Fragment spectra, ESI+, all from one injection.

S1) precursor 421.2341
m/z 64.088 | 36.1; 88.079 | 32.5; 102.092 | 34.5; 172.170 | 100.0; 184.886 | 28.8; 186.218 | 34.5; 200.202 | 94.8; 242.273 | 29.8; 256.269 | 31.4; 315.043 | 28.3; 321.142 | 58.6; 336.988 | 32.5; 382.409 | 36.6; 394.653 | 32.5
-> Ion formula probably C18H39NaO7P+. This scan alone may not settle the call. Much of the strong signal is not assigned to this ion. RT 12.5 min.

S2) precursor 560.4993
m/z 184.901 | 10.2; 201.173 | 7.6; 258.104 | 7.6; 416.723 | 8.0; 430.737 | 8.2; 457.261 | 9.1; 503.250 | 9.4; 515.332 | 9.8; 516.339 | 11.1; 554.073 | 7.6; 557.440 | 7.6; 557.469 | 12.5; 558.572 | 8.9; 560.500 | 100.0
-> Composition C34H67NNaO3+; not identified further. Another ion of the same compound would help confirm this. RT 12.5 min.

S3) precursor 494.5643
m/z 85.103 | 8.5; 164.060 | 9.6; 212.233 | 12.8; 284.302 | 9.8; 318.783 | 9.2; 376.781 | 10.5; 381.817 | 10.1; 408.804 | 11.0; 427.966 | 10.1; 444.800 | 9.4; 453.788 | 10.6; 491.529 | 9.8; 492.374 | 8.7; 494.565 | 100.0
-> Ion formula probably C34H72N+. This scan alone may not settle the call. RT 12.6 min.

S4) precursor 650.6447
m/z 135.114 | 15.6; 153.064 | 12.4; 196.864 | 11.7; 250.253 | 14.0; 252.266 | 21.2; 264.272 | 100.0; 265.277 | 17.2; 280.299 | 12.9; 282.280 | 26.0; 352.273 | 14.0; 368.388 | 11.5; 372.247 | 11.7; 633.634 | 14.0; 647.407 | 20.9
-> Ion formula probably C42H84NO3+. Much of the strong signal is not assigned to this ion. RT 12.7 min.

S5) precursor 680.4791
m/z 495.265 | 42.2 (C30H40O4P+ loss of C12H27N); 496.268 | 34.9; 497.269 | 11.0; 551.326 | 100.0 (C34H48O4P+ loss of C8H19N); 552.332 | 32.6; 553.336 | 7.1; 607.389 | 61.7 (C38H56O4P+ loss of C4H11N); 607.462 | 10.0; 608.392 | 42.1 (C37H55NO4P+ loss of C5H12); 609.399 | 13.5; 663.453 | 62.2 (C42H64O4P+ loss of NH3); 664.455 | 31.8; 665.469 | 9.7; 677.405 | 12.4
-> Ion formula probably C42H67NO4P+. Likely class: Organic phosphoric acids and derivatives. Confidence 0.62. RT 12.8 min.

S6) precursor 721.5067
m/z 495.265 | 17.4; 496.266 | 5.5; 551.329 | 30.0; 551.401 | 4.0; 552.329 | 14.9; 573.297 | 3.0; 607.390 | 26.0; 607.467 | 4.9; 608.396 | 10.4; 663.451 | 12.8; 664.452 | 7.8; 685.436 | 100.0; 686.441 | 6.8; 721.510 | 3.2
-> Ion formula probably C44H70N2O4P+. Another ion of the same compound would help confirm this. Much of the strong signal is not assigned to this ion. RT 12.9 min.

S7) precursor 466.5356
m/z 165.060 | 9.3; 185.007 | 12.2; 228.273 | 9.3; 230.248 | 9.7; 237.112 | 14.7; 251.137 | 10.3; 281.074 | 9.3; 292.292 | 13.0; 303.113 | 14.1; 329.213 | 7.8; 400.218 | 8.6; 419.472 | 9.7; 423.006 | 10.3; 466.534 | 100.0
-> Composition C32H68N+; not identified further. This scan alone may not settle the call. RT 13.0 min.

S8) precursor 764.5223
m/z 86.102 | 9.7; 101.072 | 37.1; 114.088 | 10.5; 125.001 | 12.7 (C2H6O4P+); 135.119 | 10.5; 146.983 | 10.6; 164.009 | 10.6; 184.074 | 100.0; 185.076 | 18.4; 188.075 | 11.6; 267.287 | 10.6; 281.218 | 11.1; 320.877 | 11.0; 627.532 | 21.8 (C41H71O4+ loss of C2H4NO4P)
-> Ion formula probably C43H75NO8P+. Confidence 0.81. RT 13.2 min.

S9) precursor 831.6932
m/z 86.095 | 7.0 (C5H12N+); 104.108 | 7.2 (C5H14NO+); 124.998 | 7.0 (C4HN2O3+); 172.820 | 7.5; 184.035 | 7.6; 184.074 | 100.0 (C5H15NO4P+); 185.079 | 10.2; 186.081 | 7.5; 247.114 | 6.8; 549.489 | 7.5 (C35H65O4+); 554.701 | 7.6; 648.628 | 7.5 (C42H82NO3+ loss of C5H14NO4P); 829.686 | 8.2; 831.693 | 12.9
-> Ion formula probably C47H96N2O7P+. Confidence 0.74. RT 13.3 min.

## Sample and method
Study organism: Homo sapiens
MS platform: maXis
Study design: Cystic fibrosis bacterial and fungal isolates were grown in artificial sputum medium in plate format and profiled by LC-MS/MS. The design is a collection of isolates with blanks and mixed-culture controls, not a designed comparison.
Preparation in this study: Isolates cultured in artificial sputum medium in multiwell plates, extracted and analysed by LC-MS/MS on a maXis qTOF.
Medium: artificial sputum medium
Material: culture
Project: CF Strains ASM Media
MassIVE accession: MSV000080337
